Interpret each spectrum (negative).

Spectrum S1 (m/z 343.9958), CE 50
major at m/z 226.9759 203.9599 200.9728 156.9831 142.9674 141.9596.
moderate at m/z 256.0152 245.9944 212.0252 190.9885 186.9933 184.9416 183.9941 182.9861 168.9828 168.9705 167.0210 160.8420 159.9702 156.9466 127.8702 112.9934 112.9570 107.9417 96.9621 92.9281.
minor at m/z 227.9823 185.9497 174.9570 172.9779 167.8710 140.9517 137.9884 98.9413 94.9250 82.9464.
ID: Likely inorganic or metal-containing ion.

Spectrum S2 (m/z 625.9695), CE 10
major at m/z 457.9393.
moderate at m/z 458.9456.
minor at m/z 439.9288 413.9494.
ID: Likely inorganic or metal-containing ion.

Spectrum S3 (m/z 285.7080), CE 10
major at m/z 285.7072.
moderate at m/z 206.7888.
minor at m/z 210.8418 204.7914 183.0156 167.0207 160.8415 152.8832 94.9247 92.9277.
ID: Likely inorganic or metal-containing ion.

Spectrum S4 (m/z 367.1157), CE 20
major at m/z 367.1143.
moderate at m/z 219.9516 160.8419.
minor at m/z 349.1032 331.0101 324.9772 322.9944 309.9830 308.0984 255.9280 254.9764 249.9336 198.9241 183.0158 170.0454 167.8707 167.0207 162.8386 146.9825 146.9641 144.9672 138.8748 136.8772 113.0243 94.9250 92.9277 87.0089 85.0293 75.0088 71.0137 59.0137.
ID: Low-mass fragments fit 113.0243 C5H5O3-, 87.0089 C3H3O3-, 85.0293 C4H5O2-, 75.0088 C2H3O3-, 71.0137 C3H3O2-. Commonly read as 113.0243 (hexuronic acid or hexose fragment), though other structures fit.

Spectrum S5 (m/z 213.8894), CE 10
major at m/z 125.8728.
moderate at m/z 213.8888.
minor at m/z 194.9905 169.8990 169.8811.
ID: Likely inorganic or metal-containing ion.

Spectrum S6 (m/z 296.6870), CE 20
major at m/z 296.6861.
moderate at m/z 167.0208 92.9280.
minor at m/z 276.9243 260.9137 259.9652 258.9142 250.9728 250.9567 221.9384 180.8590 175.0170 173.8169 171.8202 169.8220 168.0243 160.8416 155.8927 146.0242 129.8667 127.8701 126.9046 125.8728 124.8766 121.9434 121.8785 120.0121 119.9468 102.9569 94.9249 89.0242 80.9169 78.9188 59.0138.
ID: Likely inorganic or metal-containing ion.

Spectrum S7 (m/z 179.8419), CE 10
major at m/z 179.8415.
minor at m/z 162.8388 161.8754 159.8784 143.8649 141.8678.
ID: Likely inorganic or metal-containing ion.

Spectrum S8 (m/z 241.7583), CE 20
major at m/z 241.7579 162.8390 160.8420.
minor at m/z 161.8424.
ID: Likely inorganic or metal-containing ion.

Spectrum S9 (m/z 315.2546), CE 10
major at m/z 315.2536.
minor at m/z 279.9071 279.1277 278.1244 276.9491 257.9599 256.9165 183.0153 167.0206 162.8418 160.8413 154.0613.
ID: Tentative composition C18H35O4-.

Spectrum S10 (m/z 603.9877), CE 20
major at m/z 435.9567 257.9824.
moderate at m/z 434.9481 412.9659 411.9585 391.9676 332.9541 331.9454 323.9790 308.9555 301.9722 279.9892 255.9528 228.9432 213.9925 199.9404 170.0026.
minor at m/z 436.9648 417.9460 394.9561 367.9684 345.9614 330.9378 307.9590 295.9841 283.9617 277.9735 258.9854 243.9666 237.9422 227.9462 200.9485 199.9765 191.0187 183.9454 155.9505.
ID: Likely inorganic or metal-containing ion.

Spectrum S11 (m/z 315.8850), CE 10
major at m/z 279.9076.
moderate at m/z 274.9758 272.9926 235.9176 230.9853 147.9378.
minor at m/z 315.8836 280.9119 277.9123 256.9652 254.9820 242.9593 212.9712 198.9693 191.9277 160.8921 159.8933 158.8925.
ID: Likely inorganic or metal-containing ion.

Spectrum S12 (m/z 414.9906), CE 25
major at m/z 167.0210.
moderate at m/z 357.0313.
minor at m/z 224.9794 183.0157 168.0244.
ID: Formula candidates: C14H11N2O9S2-, score 0.42.

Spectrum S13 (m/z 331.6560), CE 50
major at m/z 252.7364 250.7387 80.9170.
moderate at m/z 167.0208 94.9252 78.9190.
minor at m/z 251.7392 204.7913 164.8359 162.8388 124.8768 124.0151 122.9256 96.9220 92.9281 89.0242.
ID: Likely inorganic or metal-containing ion.

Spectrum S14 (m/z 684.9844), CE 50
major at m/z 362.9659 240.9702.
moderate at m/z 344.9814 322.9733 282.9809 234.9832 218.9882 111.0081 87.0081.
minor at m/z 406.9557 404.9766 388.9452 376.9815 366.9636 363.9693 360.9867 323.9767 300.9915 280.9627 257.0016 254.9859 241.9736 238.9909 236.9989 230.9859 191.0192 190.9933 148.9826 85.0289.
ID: Likely inorganic or metal-containing ion.

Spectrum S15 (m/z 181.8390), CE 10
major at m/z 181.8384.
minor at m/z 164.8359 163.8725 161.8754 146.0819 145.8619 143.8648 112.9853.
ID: Likely inorganic or metal-containing ion.

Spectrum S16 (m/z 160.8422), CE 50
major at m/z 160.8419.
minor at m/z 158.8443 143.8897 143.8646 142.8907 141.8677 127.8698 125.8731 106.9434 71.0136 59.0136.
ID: No annotation.

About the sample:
Organism listed for the study: Homo sapiens
Title: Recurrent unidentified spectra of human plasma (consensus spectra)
